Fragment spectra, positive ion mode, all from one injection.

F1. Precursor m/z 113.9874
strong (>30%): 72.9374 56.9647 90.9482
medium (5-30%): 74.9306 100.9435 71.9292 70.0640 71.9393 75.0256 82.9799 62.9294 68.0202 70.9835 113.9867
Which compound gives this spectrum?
Reads as inorganic or metal-containing ion. Confidence 0.80. Elutes at 28.2 min.

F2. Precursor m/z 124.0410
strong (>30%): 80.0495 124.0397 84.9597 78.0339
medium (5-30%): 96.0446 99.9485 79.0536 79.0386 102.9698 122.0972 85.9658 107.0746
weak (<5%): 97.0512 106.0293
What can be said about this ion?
Likely formula C6H5NO2 ([M+H]+, ion C6H6NO2+). Confidence 0.89. Elutes at 28.0 min.
Annotated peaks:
m/z 78.0339 C5H4N+ loss of CH2O2
m/z 80.0495 C5H6N+ loss of CO2
m/z 96.0446 C5H6NO+ loss of CO
m/z 106.0293 C6H4NO+ loss of H2O
m/z 124.0397 C6H6NO2+ (precursor)

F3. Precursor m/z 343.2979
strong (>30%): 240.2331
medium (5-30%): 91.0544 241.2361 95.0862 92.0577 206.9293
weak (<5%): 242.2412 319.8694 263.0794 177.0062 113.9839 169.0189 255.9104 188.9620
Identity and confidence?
By mass alone: 95.0862 C7H11+, 91.0544 C7H7+. Commonly read as 91.0544 (benzyl or tropylium), though other structures fit. No formula scored well. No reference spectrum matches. Elutes at 27.4 min.

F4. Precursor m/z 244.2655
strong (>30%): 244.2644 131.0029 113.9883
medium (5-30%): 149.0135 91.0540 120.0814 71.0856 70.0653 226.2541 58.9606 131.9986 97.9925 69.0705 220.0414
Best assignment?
By mass alone: 71.0856 C5H11+. No formula scored well. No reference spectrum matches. Elutes at 28.1 min.

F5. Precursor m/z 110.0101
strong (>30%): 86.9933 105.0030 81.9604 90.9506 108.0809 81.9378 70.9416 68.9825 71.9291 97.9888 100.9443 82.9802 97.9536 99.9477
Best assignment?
No formula scored well. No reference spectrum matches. Elutes at 29.2 min.

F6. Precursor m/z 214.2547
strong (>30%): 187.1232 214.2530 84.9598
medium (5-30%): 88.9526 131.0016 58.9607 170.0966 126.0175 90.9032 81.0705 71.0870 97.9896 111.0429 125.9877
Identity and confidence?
No formula scored well. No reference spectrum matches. Elutes at 28.3 min.

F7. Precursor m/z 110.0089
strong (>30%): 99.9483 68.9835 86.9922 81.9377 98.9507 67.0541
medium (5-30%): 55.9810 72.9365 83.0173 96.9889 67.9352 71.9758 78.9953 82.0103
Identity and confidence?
No formula scored well. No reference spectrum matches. Elutes at 29.4 min.

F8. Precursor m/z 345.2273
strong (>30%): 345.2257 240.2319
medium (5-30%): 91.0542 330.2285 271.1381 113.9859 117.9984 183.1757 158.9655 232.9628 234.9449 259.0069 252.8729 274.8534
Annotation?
Losses from the precursor: C6H10O5 to 183.1757. By mass alone: 91.0542 C7H7+. Commonly read as 91.0542 (benzyl or tropylium), though other structures fit. No formula scored well. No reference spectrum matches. Elutes at 27.5 min.

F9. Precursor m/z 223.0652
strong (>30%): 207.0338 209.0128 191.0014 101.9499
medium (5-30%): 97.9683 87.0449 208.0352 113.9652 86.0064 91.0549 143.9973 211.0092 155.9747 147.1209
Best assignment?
By mass alone: 91.0549 C7H7+, 87.0449 C4H7O2+. No formula scored well. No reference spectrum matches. Elutes at 29.2 min.

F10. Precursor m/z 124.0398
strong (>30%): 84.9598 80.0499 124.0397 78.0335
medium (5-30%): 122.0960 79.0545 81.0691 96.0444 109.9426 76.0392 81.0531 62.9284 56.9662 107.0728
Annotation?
Likely formula C6H5NO2 ([M+H]+, ion C6H6NO2+). Confidence 0.89. Elutes at 28.6 min.
Annotated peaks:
m/z 78.0335 C5H4N+ loss of CH2O2
m/z 80.0499 C5H6N+ loss of CO2
m/z 96.0444 C5H6NO+ loss of CO
m/z 124.0397 C6H6NO2+ (precursor)

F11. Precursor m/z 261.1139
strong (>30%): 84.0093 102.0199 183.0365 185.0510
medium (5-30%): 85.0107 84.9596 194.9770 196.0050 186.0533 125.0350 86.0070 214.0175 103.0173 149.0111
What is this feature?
No formula scored well. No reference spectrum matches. Elutes at 27.5 min.

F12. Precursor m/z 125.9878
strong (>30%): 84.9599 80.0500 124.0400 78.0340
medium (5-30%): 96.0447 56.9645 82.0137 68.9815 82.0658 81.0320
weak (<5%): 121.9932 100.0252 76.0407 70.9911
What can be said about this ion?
No formula scored well. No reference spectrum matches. Elutes at 28.8 min.

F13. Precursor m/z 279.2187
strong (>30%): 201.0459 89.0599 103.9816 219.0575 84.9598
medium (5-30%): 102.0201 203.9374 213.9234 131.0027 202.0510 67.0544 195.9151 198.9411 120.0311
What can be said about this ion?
By mass alone: 89.0599 C4H9O2+, 67.0544 C5H7+. Commonly read as 89.0599 (polyethylene glycol unit), though other structures fit. No formula scored well. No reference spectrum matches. Elutes at 27.4 min.

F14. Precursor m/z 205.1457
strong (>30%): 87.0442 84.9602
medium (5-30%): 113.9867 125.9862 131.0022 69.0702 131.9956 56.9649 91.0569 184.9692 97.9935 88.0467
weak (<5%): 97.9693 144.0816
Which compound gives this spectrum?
By mass alone: 69.0702 C5H9+. No formula scored well. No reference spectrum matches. Elutes at 27.8 min.

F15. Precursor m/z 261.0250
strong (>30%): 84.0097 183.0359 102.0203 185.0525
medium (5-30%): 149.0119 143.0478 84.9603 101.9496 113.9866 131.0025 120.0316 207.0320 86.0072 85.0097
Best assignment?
No formula scored well. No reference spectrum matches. Elutes at 29.5 min.

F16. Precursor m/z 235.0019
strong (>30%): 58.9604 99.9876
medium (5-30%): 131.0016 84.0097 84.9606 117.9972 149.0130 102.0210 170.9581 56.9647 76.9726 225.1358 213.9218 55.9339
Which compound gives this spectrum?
No formula scored well. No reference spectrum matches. Elutes at 28.7 min.

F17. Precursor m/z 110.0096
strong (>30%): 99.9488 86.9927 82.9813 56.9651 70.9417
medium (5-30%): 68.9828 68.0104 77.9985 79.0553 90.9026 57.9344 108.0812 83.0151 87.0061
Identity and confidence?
No formula scored well. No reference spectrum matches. Elutes at 28.1 min.

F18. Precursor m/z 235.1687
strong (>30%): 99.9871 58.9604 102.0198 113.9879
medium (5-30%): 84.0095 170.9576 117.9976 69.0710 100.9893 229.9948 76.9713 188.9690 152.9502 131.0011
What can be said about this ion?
By mass alone: 69.0710 C5H9+. No formula scored well. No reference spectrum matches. Elutes at 28.9 min.

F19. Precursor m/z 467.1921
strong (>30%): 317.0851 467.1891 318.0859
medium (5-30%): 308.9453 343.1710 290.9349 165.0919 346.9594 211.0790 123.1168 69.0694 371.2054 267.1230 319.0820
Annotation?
By mass alone: 123.1168 C9H15+, 69.0694 C5H9+. No formula scored well. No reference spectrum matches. Elutes at 28.8 min.

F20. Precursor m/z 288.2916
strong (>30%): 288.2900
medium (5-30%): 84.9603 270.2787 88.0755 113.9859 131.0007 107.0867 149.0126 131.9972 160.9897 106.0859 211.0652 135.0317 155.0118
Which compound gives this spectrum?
By mass alone: 88.0755 C4H10NO+. No formula scored well. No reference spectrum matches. Elutes at 27.8 min.

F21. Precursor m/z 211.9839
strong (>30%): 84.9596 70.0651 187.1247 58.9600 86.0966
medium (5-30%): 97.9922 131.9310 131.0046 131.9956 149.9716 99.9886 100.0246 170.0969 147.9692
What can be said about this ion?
Losses from the precursor: CH2O2 + H2O to 147.9692. No formula scored well. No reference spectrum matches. Elutes at 27.9 min.

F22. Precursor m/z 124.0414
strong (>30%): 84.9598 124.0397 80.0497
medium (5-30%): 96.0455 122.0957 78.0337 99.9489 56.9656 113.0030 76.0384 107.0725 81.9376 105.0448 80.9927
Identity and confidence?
Likely formula C6H5NO2 ([M+H]+, ion C6H6NO2+). Elutes at 27.6 min.

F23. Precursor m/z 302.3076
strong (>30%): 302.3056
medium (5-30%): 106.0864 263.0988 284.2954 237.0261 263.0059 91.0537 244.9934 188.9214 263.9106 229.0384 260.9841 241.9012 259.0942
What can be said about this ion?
By mass alone: 91.0537 C7H7+. Commonly read as 91.0537 (benzyl or tropylium), though other structures fit. No formula scored well. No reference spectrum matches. Elutes at 29.6 min.

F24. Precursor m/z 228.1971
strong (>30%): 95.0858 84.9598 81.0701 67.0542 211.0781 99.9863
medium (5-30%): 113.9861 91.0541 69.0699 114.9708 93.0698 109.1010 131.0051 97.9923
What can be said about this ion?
Best ion formula, uncertain: C13H26NO2+. This scan alone may not settle the call. Some main peaks are unassigned, so the spectrum may be mixed. Elutes at 29.5 min.

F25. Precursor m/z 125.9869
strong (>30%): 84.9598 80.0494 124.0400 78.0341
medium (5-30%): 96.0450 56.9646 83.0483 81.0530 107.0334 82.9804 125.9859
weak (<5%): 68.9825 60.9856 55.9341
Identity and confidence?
No formula scored well. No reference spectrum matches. Elutes at 27.9 min.

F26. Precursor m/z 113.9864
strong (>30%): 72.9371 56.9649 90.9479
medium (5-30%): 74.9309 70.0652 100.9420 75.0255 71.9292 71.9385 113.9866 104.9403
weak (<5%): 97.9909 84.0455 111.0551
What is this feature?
Reads as inorganic or metal-containing ion. Confidence 0.80. Elutes at 28.8 min.

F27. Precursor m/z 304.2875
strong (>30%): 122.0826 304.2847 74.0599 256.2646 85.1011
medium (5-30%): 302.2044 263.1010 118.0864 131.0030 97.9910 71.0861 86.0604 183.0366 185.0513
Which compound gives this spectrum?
By mass alone: 86.0604 C4H8NO+, 85.1011 C6H13+, 74.0599 C3H8NO+, 71.0861 C5H11+. No formula scored well. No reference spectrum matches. Elutes at 27.8 min.

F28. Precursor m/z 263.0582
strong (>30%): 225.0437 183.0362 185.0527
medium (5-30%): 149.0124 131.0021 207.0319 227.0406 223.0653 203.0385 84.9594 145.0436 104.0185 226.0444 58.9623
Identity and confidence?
Losses from the precursor: C2H4O2 to 203.0385. No formula scored well. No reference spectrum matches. Elutes at 29.3 min.

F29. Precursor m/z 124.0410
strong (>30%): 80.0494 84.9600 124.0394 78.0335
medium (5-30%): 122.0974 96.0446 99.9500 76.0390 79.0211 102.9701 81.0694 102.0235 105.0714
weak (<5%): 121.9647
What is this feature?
Likely formula C6H5NO2 ([M+H]+, ion C6H6NO2+). Class: Pyridines and derivatives. Confidence 0.88. Elutes at 28.9 min.
Chance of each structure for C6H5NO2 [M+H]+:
nicotinic acid, O=C(O)c1cccnc1, p=26%
Isonicotinic acid, O=C(O)c1ccncc1, p=4%
something else, p=70%
Annotated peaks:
m/z 78.0335 C5H4N+ loss of CH2O2
m/z 80.0494 C5H6N+ loss of CO2
m/z 96.0446 C5H6NO+ loss of CO
m/z 124.0394 C6H6NO2+ (precursor)

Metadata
Instrument: maXis
Run type: blank
Data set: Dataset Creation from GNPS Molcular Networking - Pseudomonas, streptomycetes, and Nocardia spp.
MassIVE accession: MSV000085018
